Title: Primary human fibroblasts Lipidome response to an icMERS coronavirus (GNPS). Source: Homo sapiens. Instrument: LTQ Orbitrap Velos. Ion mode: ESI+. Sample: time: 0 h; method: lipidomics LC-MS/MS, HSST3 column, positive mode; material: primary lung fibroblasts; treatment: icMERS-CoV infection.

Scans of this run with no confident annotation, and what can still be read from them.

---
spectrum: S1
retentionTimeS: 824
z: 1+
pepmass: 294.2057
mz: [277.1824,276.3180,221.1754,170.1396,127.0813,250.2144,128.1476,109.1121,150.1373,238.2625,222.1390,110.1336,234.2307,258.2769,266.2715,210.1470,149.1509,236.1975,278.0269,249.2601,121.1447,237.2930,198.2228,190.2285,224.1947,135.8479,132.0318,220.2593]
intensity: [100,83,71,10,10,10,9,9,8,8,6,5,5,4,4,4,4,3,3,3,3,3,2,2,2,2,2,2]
Best ion formula, uncertain: C17H28NO3+.

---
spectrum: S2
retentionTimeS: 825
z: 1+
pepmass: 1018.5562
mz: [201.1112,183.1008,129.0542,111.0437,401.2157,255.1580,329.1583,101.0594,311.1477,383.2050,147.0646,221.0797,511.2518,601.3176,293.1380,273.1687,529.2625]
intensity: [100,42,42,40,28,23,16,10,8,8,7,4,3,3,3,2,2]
Likely formula C50H80O20 ([M+NH4]+, ion C50H84NO20+). Confidence 0.86.
Possible structures for C50H80O20 [M+NH4]+ (probability): O=C1CCCCC(=O)OCCCCOC(=O)CCCCC(=O)OCCCCOC(=O)CCCCC(=O)OCCCCOC(=O)CCCCC(=O)OCCCCOC(=O)CCCCC(=O)OCCCCO1, p=0.13; not listed, p=0.87
Peak assignments: 401.2157 C20H33O8+; 383.2050 C20H31O7+; 329.1583 C16H25O7+; 311.1477 C16H23O6+; 255.1580 C14H23O4+; 201.1112 C10H17O4+; 183.1008 C10H15O3+; 147.0646 C6H11O4+; 129.0542 C6H9O3+; 111.0437 C6H7O2+; 101.0594 C5H9O2+

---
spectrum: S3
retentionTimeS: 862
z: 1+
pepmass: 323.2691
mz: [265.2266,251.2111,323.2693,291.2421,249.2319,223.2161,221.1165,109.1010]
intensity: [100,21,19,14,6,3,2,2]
Losses from the precursor: CH4O to 291.2421. Formula candidates: C19H35N2O2+ 0.66. Top candidate: [M+H]+ of C19H34N2O2. If C19H35N2O2+: fragment formulas: 291.2421 C18H31N2O+, 265.2266 C16H29N2O+, 251.2111 C15H27N2O+, 249.2319 C16H29N2+. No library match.

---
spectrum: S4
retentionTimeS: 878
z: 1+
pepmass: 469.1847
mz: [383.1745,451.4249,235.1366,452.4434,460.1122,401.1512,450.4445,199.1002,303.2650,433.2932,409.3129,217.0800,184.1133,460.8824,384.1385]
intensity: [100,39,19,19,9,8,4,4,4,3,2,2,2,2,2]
Best ion formula, uncertain: C26H29O8+. A better scan would help confirm this. Much of the strong signal is not assigned to this ion.

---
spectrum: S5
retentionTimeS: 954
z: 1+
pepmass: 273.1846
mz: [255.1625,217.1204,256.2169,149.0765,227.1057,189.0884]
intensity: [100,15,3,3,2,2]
Best ion formula, uncertain: C18H25O2+. A better scan would help confirm this. Much of the strong signal is not assigned to this ion.

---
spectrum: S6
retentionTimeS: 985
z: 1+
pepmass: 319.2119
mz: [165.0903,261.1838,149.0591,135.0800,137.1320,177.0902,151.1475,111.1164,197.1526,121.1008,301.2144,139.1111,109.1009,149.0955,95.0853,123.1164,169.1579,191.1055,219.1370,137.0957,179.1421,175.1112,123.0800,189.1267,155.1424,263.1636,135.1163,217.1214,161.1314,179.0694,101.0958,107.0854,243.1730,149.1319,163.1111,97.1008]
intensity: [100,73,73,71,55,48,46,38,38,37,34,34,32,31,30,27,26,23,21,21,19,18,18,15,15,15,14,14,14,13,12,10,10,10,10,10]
Small ions: 149.1319 C11H17+, 137.1320 C10H17+, 135.1163 C10H15+, 123.1164 C9H15+, 121.1008 C9H13+, 111.1164 C8H15+, 109.1009 C8H13+, 107.0854 C8H11+, 97.1008 C7H13+, 95.0853 C7H11+. Formula candidates: C17H27N4O2+ 0.16. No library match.

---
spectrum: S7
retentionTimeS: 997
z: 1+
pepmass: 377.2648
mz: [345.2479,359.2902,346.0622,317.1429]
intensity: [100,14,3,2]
Formula candidates: C18H37N2O6+ 0.08. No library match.

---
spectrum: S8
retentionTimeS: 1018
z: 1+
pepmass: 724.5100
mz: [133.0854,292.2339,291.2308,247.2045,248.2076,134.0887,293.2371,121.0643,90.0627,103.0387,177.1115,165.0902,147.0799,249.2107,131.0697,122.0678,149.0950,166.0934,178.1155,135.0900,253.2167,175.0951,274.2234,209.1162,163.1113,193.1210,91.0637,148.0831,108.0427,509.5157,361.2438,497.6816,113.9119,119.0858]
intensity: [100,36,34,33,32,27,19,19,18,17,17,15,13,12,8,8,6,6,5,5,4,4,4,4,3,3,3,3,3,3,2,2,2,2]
Likely formula C37H68O12 ([M+NH4]+, ion C37H72NO12+). The selected precursor is its M+2 isotope peak. Confidence 0.75.

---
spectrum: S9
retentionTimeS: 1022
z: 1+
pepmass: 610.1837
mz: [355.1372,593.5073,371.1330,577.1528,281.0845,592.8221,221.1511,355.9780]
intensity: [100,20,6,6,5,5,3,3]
Likely siloxane background ion. A better scan would help confirm this. Confidence 0.93.

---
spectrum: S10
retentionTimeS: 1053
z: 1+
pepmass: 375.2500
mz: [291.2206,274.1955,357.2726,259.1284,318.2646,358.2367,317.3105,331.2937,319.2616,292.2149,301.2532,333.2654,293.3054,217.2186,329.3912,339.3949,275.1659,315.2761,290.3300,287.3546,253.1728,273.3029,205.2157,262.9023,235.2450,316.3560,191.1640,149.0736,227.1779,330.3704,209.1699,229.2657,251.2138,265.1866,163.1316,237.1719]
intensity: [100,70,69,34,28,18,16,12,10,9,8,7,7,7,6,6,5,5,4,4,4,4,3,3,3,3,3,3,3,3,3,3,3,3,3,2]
Best ion formula, uncertain: C21H36NaO4+. This ion alone may not settle the call.

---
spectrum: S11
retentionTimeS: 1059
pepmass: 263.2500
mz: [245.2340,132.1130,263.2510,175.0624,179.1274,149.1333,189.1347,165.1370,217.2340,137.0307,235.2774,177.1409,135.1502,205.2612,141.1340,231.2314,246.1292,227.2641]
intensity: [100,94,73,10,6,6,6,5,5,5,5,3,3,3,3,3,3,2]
Small ions: 149.1333 C11H17+. No confident formula. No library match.

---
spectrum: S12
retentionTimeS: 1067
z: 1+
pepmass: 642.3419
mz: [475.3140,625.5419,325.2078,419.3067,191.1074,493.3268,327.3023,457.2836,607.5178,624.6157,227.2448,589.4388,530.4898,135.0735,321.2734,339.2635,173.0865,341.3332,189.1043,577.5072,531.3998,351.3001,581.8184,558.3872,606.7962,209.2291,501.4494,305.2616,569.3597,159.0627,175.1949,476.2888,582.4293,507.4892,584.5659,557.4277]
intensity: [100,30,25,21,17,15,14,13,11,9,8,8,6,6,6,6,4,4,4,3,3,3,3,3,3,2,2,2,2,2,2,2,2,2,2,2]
Composition C39H48NO7+; not identified further. A better scan would help confirm this. Much of the strong signal is not assigned to this ion.

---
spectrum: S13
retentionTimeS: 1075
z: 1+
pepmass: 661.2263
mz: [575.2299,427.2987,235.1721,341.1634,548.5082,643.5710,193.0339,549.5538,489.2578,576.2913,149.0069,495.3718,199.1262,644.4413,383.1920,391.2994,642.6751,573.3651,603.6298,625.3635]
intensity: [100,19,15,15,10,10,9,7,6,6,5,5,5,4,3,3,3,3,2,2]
Best ion formula, uncertain: C36H37O12+. A better scan would help confirm this. Confidence 0.70.
Possible structures for C36H36O12 [M+H]+ (probability): CC1(C)COC(=O)c2ccccc2C(=O)OCCOC(=O)c2ccccc2C(=O)OCC(C)(C)COC(=O)c2ccccc2C(=O)OC1 (in silico), p=0.10; not listed, p=0.90
Peak assignments: 575.2299 C33H35O9+; 193.0339 C6H9O7+; 149.0069 C4H5O6+

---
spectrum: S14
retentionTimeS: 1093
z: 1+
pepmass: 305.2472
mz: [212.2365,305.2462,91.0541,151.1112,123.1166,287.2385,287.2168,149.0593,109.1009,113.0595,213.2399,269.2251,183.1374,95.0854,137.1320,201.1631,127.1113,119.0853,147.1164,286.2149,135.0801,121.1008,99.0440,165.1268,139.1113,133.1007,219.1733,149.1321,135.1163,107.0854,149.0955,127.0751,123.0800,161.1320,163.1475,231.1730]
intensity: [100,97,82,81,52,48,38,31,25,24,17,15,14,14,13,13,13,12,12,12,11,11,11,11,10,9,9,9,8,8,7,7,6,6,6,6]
Likely formula C20H32O2 ([M+H]+, ion C20H33O2+). Confidence 0.95.
Peak assignments: 305.2462 C20H33O2+ precursor; 287.2385 C20H31O+; 269.2251 C20H29+; 231.1730 C16H23O+; 219.1733 C15H23O+; 201.1631 C15H21+; 183.1374 C11H19O2+; 165.1268 C11H17O+; 163.1475 C12H19+; 161.1320 C12H17+; 151.1112 C10H15O+; 149.1321 C11H17+; 149.0955 C10H13O+; 149.0593 C9H9O2+; 147.1164 C11H15+; 139.1113 C9H15O+; 137.1320 C10H17+; 135.1163 C10H15+; 135.0801 C9H11O+; 133.1007 C10H13+; 127.1113 C8H15O+; 127.0751 C7H11O2+; 123.1166 C9H15+; 123.0800 C8H11O+; 121.1008 C9H13+; 119.0853 C9H11+; 113.0595 C6H9O2+; 109.1009 C8H13+; 107.0854 C8H11+; 99.0440 C5H7O2+; 95.0854 C7H11+; 91.0541 C7H7+

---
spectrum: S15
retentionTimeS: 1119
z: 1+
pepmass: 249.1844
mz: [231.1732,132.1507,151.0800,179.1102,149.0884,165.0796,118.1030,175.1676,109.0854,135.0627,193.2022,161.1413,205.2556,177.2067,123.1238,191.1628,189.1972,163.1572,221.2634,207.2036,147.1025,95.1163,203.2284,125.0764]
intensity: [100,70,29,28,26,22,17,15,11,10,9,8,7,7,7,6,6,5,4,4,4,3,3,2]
Best ion formula, uncertain: C16H25O2+. Much of the strong signal is not assigned to this ion.

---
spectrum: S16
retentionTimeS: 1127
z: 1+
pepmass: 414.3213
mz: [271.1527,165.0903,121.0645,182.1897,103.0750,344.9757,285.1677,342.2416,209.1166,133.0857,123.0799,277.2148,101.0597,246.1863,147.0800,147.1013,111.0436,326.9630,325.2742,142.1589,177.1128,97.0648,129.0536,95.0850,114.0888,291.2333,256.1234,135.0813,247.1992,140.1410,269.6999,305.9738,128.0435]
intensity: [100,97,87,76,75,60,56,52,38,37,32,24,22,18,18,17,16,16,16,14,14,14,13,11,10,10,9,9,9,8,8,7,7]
Best ion formula, uncertain: C23H44NO5+. Confidence 0.84.
Peak assignments: 325.2742 C20H37O3+; 285.1677 C15H25O5+; 271.1527 C14H23O5+; 209.1166 C12H17O3+; 182.1897 C12H24N+; 165.0903 C10H13O2+; 147.1013 C7H15O3+; 147.0800 C10H11O+; 142.1589 C9H20N+; 135.0813 C9H11O+; 129.0536 C6H9O3+; 123.0799 C8H11O+; 121.0645 C8H9O+; 111.0436 C6H7O2+; 103.0750 C5H11O2+; 101.0597 C5H9O2+; 97.0648 C6H9O+; 95.0850 C7H11+
